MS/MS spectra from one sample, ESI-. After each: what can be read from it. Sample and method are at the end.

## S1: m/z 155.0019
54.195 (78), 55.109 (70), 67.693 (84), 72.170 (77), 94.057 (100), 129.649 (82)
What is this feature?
Best ion formula, uncertain: C3H7O5S-. A better scan would help confirm this. Some main peaks are unassigned, so the spectrum may be mixed. Retention time: 4.7 min. Collision energy 77.

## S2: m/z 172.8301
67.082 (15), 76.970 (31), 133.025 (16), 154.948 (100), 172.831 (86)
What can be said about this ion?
Likely inorganic or metal-containing ion. The spectrum may be mixed. Retention time: 4.7 min. Collision energy 77.

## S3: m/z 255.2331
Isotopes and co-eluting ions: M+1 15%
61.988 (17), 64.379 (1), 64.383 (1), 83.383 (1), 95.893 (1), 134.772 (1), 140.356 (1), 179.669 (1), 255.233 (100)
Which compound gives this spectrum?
Ion formula C16H31O2-; adduct and structure open. A better scan would help confirm this. Retention time: 4.7 min. Collision energy 77.

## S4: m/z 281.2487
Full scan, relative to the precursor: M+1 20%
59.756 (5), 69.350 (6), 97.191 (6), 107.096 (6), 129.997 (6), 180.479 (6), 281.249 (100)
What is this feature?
Ion formula C18H33O2-; adduct and structure open. A better scan would help confirm this. Retention time: 4.7 min. Collision energy 77.

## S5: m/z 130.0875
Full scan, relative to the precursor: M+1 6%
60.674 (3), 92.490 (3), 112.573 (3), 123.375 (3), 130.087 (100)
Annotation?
Ion formula C6H12NO2-; adduct and structure open. A better scan would help confirm this. Retention time: 4.7 min. Collision energy 77.

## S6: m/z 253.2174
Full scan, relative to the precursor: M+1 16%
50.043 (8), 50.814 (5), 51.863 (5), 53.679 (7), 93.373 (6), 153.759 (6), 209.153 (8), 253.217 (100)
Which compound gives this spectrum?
Ion formula C16H29O2-; adduct and structure open. A better scan would help confirm this. Retention time: 4.7 min. Collision energy 77.

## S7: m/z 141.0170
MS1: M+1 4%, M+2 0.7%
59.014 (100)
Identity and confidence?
Best ion formula, uncertain: C4H6NaO4-. This ion alone may not settle the call. Retention time: 4.8 min. Collision energy 77.
Fragment ions: 59.014 C2H3O2-

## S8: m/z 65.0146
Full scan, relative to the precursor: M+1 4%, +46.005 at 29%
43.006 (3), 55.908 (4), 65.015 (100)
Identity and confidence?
Best ion formula, uncertain: C3HN2-. A better scan would help confirm this. Retention time: 4.8 min. Collision energy 77.

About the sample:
Source: Escherichia coli
Mass spectrometer: Thermo Orbitrap Exploris 240
Treatment: untreated growth control
Material: bacterial cell pellet
Strain: clinical isolate
Time: 2 h
Run details: timepoint: 2h
Study: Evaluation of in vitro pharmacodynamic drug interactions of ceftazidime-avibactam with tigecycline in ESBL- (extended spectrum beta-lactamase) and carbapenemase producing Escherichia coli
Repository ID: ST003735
